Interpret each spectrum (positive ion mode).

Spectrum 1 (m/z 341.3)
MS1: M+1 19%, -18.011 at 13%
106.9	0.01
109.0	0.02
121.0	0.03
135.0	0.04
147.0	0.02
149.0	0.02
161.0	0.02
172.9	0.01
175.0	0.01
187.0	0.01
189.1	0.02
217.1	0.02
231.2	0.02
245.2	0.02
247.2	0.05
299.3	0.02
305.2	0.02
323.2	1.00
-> Ion formula probably C23H33O2+. The call may need more than this one scan. It comes off at 81.1 min. Collision energy 35.

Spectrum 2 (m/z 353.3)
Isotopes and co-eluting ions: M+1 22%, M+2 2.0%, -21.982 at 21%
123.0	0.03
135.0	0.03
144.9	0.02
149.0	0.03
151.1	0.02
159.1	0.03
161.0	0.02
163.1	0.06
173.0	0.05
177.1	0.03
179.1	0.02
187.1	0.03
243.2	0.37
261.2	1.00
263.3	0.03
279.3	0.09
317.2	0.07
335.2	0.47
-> Ion formula probably C21H37O4+. The call may need more than this one scan. It comes off at 81.1 min. Collision energy 35.

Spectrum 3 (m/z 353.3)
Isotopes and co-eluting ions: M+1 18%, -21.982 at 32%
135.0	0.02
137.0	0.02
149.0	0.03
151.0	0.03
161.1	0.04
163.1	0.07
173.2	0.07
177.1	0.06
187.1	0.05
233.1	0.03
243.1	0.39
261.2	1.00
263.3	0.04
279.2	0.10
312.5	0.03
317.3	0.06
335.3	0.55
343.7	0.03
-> A weak lead: MG 18:3, C21H36O4, [M+H]+. The call may need more than this one scan. Confidence 0.52. It comes off at 81.2 min. Collision energy 35.

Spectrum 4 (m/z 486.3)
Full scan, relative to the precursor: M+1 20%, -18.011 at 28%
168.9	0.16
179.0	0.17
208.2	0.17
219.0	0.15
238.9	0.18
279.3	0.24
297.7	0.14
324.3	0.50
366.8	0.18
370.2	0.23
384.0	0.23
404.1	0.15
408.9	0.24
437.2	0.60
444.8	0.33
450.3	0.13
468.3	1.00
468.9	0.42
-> Ion formula probably C21H44NO11+. The call may need more than this one scan. It comes off at 81.4 min. Collision energy 35.

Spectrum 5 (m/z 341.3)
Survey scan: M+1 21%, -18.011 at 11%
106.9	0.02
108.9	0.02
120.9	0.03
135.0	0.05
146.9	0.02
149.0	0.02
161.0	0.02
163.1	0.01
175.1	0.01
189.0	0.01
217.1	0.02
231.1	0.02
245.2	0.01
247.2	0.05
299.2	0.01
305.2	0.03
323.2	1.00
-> Ion formula probably C23H33O2+. The call may need more than this one scan. It comes off at 81.4 min. Collision energy 35.

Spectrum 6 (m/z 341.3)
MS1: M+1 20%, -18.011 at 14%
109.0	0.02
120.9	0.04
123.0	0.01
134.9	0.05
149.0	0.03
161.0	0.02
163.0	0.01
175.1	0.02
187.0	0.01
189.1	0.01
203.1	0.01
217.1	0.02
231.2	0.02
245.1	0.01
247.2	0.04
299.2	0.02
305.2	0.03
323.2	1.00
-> Ion formula probably C23H33O2+. The call may need more than this one scan. It comes off at 81.5 min. Collision energy 35.

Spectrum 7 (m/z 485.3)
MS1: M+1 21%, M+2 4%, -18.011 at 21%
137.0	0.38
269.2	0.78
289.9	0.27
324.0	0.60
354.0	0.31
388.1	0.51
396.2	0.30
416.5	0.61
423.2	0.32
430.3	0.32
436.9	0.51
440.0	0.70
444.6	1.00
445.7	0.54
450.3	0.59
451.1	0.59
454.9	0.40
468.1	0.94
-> Ion formula probably C22H46O9P+. The call may need more than this one scan. It comes off at 81.5 min. Collision energy 35.

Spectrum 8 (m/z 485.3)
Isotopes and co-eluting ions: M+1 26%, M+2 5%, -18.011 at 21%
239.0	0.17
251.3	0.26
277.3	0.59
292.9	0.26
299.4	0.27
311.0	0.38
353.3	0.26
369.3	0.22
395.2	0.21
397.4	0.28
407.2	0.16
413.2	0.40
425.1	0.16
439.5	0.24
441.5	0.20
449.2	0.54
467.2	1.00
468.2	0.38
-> Ion formula probably C22H46O9P+. The call may need more than this one scan. It comes off at 81.5 min. Collision energy 35.

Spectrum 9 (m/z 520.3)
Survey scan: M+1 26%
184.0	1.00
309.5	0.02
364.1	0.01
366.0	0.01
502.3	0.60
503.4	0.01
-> Ion formula probably C26H51NO7P+. The call may need more than this one scan. Confidence 0.79. It comes off at 81.6 min. Collision energy 35.

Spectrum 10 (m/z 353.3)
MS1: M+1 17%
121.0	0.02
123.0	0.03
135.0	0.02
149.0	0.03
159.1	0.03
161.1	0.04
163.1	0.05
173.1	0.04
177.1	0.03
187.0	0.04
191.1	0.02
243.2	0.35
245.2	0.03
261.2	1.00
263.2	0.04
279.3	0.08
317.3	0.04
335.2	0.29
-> Ion formula probably C21H37O4+. The call may need more than this one scan. It comes off at 81.8 min. Collision energy 35.

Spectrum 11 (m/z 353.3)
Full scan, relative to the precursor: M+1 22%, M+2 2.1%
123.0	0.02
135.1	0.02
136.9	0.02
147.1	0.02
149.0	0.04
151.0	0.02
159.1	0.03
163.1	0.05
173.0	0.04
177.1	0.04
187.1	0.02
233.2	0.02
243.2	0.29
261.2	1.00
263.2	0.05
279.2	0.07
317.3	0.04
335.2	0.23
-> Ion formula probably C21H37O4+. The call may need more than this one scan. It comes off at 81.8 min. Collision energy 35.

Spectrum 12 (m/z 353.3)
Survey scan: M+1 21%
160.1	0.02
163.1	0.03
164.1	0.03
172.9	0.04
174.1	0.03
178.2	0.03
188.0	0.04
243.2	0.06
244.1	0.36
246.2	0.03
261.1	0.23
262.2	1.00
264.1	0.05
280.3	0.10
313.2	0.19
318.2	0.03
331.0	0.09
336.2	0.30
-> Ion formula probably C21H37O4+. The call may need more than this one scan. It comes off at 82.1 min. Collision energy 35.

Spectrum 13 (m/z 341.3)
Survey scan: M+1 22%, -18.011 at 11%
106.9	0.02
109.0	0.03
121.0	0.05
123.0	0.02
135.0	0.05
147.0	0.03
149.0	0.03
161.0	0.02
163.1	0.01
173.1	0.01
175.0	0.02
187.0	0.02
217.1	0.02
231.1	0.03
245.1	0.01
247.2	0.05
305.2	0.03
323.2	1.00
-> Ion formula probably C23H33O2+. The call may need more than this one scan. It comes off at 82.4 min. Collision energy 35.

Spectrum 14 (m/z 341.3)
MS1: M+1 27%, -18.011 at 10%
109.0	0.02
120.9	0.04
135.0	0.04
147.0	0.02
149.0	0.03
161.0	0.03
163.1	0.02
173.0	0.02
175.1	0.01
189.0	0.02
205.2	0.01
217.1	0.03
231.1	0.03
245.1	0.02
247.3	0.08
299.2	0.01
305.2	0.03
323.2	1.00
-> Ion formula probably C23H33O2+. The call may need more than this one scan. It comes off at 82.5 min. Collision energy 35.

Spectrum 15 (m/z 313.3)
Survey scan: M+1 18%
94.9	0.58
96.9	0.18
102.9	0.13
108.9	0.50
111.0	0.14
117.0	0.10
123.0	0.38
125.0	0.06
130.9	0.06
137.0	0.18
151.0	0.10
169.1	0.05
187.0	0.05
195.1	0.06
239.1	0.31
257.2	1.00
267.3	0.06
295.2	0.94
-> Ion formula probably C19H37O3+. The call may need more than this one scan. It comes off at 82.5 min. Collision energy 35.

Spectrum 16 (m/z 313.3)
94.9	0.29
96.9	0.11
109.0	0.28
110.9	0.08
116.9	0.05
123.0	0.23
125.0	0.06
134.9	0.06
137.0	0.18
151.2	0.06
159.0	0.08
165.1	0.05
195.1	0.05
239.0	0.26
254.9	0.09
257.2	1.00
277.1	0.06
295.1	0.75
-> Ion formula probably C19H37O3+. The call may need more than this one scan. It comes off at 82.5 min. Collision energy 35.

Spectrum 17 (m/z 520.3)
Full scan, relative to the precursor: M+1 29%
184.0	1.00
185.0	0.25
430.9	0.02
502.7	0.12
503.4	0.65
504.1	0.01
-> Ion formula probably C26H51NO7P+. The call may need more than this one scan. It comes off at 82.7 min. Collision energy 35.

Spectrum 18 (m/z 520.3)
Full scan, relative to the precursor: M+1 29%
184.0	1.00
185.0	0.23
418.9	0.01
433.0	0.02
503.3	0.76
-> Ion formula probably C26H51NO7P+. The call may need more than this one scan. It comes off at 82.8 min. Collision energy 35.

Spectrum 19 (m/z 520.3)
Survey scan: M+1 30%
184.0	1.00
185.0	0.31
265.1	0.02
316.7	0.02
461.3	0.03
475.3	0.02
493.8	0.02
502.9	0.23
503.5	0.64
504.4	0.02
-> A weak lead: LPC 18:2, C26H50NO7P, [M+H]+. The call may need more than this one scan. Confidence 0.50. It comes off at 82.8 min. Collision energy 35.

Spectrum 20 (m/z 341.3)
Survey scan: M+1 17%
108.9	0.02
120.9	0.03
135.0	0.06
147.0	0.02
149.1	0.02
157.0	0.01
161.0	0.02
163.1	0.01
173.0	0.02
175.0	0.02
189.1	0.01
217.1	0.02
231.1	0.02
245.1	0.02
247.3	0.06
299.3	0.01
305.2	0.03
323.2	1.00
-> Ion formula probably C23H33O2+. The call may need more than this one scan. It comes off at 82.9 min. Collision energy 35.

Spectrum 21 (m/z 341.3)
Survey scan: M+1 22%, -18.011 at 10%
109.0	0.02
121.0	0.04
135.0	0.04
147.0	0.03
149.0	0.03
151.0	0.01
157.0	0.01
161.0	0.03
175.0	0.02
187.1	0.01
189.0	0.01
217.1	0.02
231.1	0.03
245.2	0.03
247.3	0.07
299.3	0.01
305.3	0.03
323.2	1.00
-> Ion formula probably C23H33O2+. The call may need more than this one scan. It comes off at 83.0 min. Collision energy 35.

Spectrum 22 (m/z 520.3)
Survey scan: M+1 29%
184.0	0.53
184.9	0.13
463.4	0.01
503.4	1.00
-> Ion formula probably C26H51NO7P+. The call may need more than this one scan. It comes off at 83.3 min. Collision energy 35.

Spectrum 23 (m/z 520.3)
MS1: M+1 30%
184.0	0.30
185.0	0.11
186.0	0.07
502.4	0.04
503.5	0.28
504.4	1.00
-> Ion formula probably C26H51NO7P+. The call may need more than this one scan. It comes off at 83.4 min. Collision energy 35.

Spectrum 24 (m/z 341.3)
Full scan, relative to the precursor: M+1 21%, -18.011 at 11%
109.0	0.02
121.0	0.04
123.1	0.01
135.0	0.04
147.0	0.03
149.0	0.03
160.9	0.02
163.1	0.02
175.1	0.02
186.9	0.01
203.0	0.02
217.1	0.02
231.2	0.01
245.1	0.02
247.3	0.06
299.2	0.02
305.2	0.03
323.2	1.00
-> Ion formula probably C23H33O2+. The call may need more than this one scan. Confidence 0.78. It comes off at 83.5 min. Collision energy 35.

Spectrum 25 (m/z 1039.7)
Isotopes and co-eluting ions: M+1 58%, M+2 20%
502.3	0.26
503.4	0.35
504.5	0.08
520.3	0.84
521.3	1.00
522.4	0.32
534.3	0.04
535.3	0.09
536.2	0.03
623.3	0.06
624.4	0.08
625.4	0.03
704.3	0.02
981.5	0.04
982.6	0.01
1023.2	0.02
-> Ion formula probably C52H101N2O14P2+. The call may need more than this one scan. It comes off at 83.6 min. Collision energy 35.

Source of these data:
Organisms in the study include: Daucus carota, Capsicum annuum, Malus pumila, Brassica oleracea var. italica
MS platform: LTQ-FT (Thermo Fisher Scientific)
This injection: tissue: fruit; organism: Cucurbita maxima; isolate: KDRI2022_SE62_KP014
Dataset: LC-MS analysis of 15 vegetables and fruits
